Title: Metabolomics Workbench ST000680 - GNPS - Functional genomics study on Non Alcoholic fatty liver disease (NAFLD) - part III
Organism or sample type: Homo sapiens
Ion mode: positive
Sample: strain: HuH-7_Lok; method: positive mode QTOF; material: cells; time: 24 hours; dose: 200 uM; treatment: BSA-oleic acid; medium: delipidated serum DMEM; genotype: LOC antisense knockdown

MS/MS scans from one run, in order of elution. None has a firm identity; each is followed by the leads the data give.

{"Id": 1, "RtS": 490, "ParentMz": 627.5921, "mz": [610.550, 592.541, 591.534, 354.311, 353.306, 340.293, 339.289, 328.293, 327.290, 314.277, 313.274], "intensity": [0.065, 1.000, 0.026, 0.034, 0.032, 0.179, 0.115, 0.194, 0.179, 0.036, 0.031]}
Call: Ranked ion formulas (unconfirmed): C39H79O5+ (63% of fragment height). Top candidate: [M+H]+ of C39H78O5. Under C39H79O5+: peaks explained: 339.289 C21H39O3+, 327.290 C20H39O3+.

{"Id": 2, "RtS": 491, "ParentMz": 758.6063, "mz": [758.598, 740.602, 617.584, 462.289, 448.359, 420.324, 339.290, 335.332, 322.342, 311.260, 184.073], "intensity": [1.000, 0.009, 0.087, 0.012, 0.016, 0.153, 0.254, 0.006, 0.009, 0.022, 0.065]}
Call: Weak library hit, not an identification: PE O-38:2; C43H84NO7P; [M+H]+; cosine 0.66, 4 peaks. Mass differences fit C2H8NO4P to 617.584.

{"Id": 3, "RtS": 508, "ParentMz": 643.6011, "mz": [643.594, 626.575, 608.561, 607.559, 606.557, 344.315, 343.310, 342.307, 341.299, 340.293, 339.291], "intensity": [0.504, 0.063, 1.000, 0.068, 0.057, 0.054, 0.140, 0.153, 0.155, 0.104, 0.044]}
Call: Tentative composition C38H79N2O5+. (p = 0.69).
Peak formulas, by exact mass: 643.594 = precursor; 626.575 = C38H76NO5+ (NH3 lost); 608.561 = C38H74NO4+ (H2O + NH3 lost); 343.310 = C23H39N2+

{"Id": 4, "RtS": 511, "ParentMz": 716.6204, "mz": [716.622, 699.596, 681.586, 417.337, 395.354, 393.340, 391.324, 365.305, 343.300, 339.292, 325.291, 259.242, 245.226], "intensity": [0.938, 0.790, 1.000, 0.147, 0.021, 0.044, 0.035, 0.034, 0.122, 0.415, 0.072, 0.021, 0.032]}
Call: The ion is C45H82NO5+. Class: Glycerolipids. (p = 0.99).
Peak formulas, by exact mass: 716.622 = precursor; 699.596 = C45H79O5+ (NH3 lost); 417.337 = C27H45O3+; 343.300 = C24H39O+; 339.292 = C24H37N+•

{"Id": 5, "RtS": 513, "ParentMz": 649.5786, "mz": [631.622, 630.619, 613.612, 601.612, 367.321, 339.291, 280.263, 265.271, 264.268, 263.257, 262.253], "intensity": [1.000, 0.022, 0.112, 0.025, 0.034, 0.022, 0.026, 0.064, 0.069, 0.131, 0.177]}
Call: Tentative composition C41H77O5+. Another ion of the same compound would help confirm this. Some main peaks are unassigned, so the spectrum may be mixed.

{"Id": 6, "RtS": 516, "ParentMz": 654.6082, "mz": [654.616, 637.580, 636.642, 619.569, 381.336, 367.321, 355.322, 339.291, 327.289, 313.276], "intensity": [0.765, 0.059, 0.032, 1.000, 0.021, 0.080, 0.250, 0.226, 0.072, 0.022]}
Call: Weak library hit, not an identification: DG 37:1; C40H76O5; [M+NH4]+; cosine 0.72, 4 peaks. Ranked ion formulas (unconfirmed): C40H80NO5+ (95% of fragment height). Mass differences fit H2O + NH3 to 619.569.

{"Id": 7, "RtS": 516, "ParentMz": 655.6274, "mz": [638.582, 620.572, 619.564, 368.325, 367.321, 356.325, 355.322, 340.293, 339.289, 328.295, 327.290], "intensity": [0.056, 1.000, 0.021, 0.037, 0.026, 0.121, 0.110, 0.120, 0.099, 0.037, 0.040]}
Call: Ranked ion formulas (unconfirmed): C41H83O5+ (63% of fragment height).

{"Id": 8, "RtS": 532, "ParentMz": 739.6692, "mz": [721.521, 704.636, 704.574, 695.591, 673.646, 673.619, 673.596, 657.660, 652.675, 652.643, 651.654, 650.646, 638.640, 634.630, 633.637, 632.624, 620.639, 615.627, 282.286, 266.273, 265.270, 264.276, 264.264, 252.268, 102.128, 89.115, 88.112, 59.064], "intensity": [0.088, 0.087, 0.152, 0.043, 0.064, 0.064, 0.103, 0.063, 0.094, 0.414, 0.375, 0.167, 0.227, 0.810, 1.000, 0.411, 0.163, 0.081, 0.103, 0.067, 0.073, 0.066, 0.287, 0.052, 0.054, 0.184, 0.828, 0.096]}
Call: By mass alone: 102.128 C6H16N+, 88.112 C5H14N+.

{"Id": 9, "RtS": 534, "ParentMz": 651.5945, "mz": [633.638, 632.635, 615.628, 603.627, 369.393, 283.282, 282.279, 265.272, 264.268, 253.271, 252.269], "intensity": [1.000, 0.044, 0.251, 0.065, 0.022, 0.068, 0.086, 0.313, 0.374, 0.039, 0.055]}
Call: Tentative composition C41H79O5+. Another ion of the same compound would help confirm this. Some main peaks are unassigned, so the spectrum may be mixed.

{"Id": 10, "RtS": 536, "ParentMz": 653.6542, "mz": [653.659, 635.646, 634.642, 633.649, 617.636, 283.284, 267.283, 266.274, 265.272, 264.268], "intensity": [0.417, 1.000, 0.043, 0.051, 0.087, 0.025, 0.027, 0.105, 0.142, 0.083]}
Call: Ranked ion formulas (unconfirmed): C41H85N2O3+ (45% of fragment height). Top candidate: [M+H]+ of C41H84N2O3. Under C41H85N2O3+: main product ions: 635.646 C41H83N2O2+, 617.636 C41H81N2O+, 264.268 C18H34N+.

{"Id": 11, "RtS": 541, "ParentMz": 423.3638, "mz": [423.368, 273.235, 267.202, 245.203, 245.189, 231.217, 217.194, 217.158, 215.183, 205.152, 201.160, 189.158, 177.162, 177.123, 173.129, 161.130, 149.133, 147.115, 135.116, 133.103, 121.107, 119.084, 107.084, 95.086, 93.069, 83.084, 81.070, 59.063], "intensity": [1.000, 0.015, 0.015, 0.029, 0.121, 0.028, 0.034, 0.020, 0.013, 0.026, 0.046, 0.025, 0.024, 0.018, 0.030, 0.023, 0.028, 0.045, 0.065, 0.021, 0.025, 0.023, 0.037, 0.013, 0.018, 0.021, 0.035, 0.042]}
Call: By mass alone: 149.133 C11H17+, 135.116 C10H15+, 95.086 C7H11+, 93.069 C7H9+, 81.070 C6H9+.

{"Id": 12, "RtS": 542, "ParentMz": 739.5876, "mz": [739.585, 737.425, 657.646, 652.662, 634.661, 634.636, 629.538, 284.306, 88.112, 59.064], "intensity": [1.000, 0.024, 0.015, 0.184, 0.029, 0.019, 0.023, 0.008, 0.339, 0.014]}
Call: The ion is C45H80NaO6+. Another ion of the same compound would help confirm this.

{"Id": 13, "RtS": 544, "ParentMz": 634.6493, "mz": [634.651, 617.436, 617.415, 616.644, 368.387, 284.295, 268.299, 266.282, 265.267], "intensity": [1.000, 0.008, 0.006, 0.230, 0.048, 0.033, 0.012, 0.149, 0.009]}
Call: The ion is C42H84NO2+.

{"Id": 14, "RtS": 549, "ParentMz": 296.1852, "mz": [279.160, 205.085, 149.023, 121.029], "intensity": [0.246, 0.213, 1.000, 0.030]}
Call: [M+NH4]+ of C16H22O4; probably Dibutyl phthalate, CCCCOC(=O)c1ccccc1C(=O)OCCCC or a near isomer. Class: Benzene and substituted derivatives. (p = 0.90).
Peak formulas, by exact mass: 279.160 = C16H23O4+ (NH3 lost); 149.023 = C8H5O3+
Ranked candidates for C16H22O4 [M+NH4]+: Dibutyl phthalate, CCCCOC(=O)c1ccccc1C(=O)OCCCC: 0.45; Diisobutyl phthalate, CC(C)COC(=O)c1ccccc1C(=O)OCC(C)C: 0.03; not listed: 0.52

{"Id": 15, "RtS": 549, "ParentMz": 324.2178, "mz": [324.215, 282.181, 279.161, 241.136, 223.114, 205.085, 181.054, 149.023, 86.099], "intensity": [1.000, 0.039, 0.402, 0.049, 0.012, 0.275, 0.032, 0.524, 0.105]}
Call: Tentative composition C18H30NO4+. This spectrum alone may not be enough to confirm it. (p = 0.80).
Peak formulas, by exact mass: 324.215 = precursor; 279.161 = C16H23O4+ (C2H7N lost); 149.023 = C8H5O3+
Ranked candidates for C18H26O4 [M+NH4]+: Dipentyl phthalate, CCCCCOC(=O)c1ccccc1C(=O)OCCCCC: 0.28; not listed: 0.72

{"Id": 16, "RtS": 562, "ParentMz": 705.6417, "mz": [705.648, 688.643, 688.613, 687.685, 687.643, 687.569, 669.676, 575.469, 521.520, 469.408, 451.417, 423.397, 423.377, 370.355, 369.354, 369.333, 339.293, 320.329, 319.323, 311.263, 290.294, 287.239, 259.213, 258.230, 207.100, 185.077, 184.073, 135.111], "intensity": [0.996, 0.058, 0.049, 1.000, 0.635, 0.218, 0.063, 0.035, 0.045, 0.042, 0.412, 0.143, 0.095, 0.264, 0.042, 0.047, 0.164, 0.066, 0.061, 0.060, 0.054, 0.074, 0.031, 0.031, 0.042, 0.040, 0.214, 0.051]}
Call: Tentative composition C45H85O5+.

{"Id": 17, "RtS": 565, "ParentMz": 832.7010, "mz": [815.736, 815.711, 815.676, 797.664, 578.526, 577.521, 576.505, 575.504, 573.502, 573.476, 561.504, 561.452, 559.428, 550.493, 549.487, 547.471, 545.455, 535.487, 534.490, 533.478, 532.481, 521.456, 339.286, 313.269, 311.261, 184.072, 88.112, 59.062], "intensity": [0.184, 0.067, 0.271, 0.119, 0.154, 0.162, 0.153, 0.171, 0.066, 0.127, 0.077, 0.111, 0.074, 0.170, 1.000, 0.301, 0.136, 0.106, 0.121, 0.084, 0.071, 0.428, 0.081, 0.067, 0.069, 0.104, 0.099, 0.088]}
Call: Tentative composition C51H94NO7+. (p = 0.70).
Peak formulas, by exact mass: 815.676 = C51H91O7+ (NH3 lost); 797.664 = C51H89O6+ (H2O + NH3 lost); 577.521 = C37H69O4+; 575.504 = C37H67O4+; 561.452 = C35H61O5+; 549.487 = C35H65O4+; 547.471 = C35H63O4+; 545.455 = C35H61O4+; 534.490 = C34H64NO3+; 533.478 = C31H65O6+; 521.456 = C33H61O4+; 184.072 = C9H12O4+•

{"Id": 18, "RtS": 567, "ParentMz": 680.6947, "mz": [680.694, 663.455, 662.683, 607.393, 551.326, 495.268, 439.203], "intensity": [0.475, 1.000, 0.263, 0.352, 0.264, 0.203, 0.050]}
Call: The ion is C44H90NO3+. Some main peaks are unassigned, so the spectrum may be mixed.

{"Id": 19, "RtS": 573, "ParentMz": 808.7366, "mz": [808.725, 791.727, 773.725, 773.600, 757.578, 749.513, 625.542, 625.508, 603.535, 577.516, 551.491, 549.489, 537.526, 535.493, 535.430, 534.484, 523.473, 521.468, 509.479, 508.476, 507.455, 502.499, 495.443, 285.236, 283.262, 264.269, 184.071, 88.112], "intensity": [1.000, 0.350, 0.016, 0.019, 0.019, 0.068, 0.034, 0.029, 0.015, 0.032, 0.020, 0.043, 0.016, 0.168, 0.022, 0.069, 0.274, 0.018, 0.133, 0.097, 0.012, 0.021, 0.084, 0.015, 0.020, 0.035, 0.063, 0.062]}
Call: Tentative composition C50H98NO6+. (p = 0.56).
Peak formulas, by exact mass: 625.542 = C38H73O6+; 577.516 = C37H69O4+; 549.489 = C35H65O4+; 537.526 = C35H69O3+; 534.484 = C34H64NO3+; 523.473 = C33H63O4+; 502.499 = C34H64NO+; 495.443 = C31H59O4+; 283.262 = C18H35O2+; 264.269 = C18H34N+
